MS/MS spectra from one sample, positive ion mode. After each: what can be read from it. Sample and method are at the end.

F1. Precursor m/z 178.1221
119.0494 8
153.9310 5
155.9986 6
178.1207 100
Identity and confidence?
Composition C11H16NO+; not identified further. It comes off at 8.6 min.

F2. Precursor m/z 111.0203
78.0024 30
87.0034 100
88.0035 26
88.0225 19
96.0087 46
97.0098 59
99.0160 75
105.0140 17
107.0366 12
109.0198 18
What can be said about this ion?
Ion formula probably C2H8O3P+. A better scan would help confirm this. Much of the strong signal is not assigned to this ion. It comes off at 8.6 min.

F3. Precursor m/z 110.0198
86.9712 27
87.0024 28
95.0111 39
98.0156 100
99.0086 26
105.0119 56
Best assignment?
Reads as magnesium adduct ion (MgC2H7O2Na+). A better scan would help confirm this. It comes off at 6.5 min.

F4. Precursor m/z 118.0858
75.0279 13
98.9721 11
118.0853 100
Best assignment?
Ion formula probably C5H12NO2+. A better scan would help confirm this. It comes off at 5.1 min.

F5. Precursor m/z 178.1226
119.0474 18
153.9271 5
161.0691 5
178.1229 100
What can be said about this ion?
Composition C11H16NO+; not identified further. A better scan would help confirm this. It comes off at 8.1 min.

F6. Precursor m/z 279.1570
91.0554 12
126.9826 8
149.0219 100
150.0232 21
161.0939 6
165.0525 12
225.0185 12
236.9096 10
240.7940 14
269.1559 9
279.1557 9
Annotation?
Ion C16H23O4+, likely [M+H]+ of C16H22O4; structure open. Class: Benzene and substituted derivatives. A better scan would help confirm this. It comes off at 8.1 min.
Peak formulas, by exact mass: m/z 149.0219 C8H5O3+ (C8H18O lost) | m/z 279.1557 C16H23O4+ precursor
Structure candidates for C16H22O4 [M+H]+, most likely first: Diisobutyl phthalate, CC(C)COC(=O)c1ccccc1C(=O)OCC(C)C 11% | Dibutyl phthalate, CCCCOC(=O)c1ccccc1C(=O)OCCCC 5% | none of these 84%

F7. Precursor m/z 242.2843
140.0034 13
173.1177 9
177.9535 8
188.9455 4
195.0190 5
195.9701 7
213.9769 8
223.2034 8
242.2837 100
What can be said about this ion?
Ion formula probably C16H36N+. It comes off at 7.6 min.

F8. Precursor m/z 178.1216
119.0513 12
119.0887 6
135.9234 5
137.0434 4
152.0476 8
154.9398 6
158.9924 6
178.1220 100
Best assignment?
Ion formula probably C11H16NO+. A better scan would help confirm this. It comes off at 5.9 min.

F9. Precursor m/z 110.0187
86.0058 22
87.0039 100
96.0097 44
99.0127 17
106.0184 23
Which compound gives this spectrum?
Reads as magnesium adduct ion (MgC2H7O2Na+). A better scan would help confirm this. It comes off at 7.3 min.

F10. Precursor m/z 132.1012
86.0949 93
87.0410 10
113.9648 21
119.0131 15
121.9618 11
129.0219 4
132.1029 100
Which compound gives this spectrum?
Ion C6H14NO2+, likely [M+H]+ of C6H13NO2; structure open. It comes off at 8.2 min.
Peak formulas, by exact mass: m/z 86.0949 C5H12N+ (CH2O2 lost) | m/z 132.1029 C6H14NO2+ precursor

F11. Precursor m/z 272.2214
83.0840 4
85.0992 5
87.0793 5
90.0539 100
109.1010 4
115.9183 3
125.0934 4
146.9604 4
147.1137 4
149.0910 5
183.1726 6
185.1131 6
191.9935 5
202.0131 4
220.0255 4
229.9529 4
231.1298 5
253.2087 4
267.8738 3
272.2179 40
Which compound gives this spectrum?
Composition C15H30NO3+; not identified further. A better scan would help confirm this. It comes off at 7.3 min.
Peak formulas, by exact mass: m/z 87.0793 C5H11O+ (C10H19NO2 lost) | m/z 90.0539 C3H8NO2+ (C12H22O lost) | m/z 109.1010 C8H13+ (C7H17NO3 lost) | m/z 183.1726 C12H23O+ (C3H7NO2 lost) | m/z 272.2179 C15H30NO3+ precursor
Structure candidates for C15H29NO3 [M+H]+, most likely first: 2-(dodecanoylamino)propanoic acid, CCCCCCCCCCCC(=O)NC(C)C(=O)O 10% | N-Dodecanoyl-N-methylglycine, CCCCCCCCCCCC(=O)N(C)CC(=O)O 6% | none of these 84%

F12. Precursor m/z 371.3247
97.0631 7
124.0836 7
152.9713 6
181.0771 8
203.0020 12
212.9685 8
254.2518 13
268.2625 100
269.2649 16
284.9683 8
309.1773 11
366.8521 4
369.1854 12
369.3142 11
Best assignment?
Composition C21H43N2O3+; not identified further. A better scan would help confirm this. It comes off at 6.5 min.
Peak formulas, by exact mass: m/z 268.2625 C17H34NO+ (C4H9NO2 lost)

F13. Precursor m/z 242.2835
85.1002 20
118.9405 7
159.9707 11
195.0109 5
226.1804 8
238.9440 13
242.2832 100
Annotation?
Composition C16H36N+; not identified further. It comes off at 8.3 min.

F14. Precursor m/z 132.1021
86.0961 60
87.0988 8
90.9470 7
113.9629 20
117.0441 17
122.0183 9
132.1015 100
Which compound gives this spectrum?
Composition C6H14NO2+; not identified further. A better scan would help confirm this. It comes off at 4.9 min.

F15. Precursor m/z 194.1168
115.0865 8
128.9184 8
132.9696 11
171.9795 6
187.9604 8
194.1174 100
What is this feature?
Ion formula probably C11H16NO2+. A better scan would help confirm this. It comes off at 7.3 min.

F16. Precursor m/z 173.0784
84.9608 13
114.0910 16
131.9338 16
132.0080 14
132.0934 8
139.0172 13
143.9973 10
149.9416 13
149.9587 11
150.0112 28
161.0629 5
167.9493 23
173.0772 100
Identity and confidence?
Ion formula probably C6H14NaO4+. This ion alone may not settle the call. Much of the strong signal is not assigned to this ion. It comes off at 4.8 min.

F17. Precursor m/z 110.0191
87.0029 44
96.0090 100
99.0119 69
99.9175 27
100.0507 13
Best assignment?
Reads as magnesium adduct ion (MgC2H7O2Na+). A better scan would help confirm this. It comes off at 5.9 min.

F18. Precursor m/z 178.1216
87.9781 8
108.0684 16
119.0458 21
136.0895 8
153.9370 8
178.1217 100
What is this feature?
Ion formula probably C11H16NO+. A better scan would help confirm this. It comes off at 6.4 min.

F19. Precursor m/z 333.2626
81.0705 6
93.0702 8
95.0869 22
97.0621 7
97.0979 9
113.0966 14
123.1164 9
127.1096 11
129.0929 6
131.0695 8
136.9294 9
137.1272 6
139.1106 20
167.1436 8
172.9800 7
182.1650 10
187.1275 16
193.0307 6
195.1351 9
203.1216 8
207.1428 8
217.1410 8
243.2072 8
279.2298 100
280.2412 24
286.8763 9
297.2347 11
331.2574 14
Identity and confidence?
Ion formula probably C18H37O5+. It comes off at 5.7 min.
Peak formulas, by exact mass: m/z 81.0705 C6H9+ | m/z 93.0702 C7H9+ | m/z 113.0966 C7H13O+ | m/z 123.1164 C9H15+ | m/z 131.0695 C6H11O3+ | m/z 139.1106 C9H15O+ (C9H22O4 lost) | m/z 167.1436 C11H19O+ (C7H18O4 lost) | m/z 279.2298 C18H31O2+ (3 H2O lost)
Structure candidates for C18H36O5 [M+H]+, most likely first: Isophloionolic acid, O=C(O)CCCCCCCC(O)C(O)CCCCCCCCO 13% | 9,10,12-trihydroxyoctadecanoic acid, CCCCCCC(O)CC(O)C(O)CCCCCCCC(=O)O 4% | 9,10,13-trihydroxystearic acid, CCCCCC(O)CCC(O)C(O)CCCCCCCC(=O)O 3% | none of these 80%

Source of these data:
Instrument: maXis
Run type: blank
Title: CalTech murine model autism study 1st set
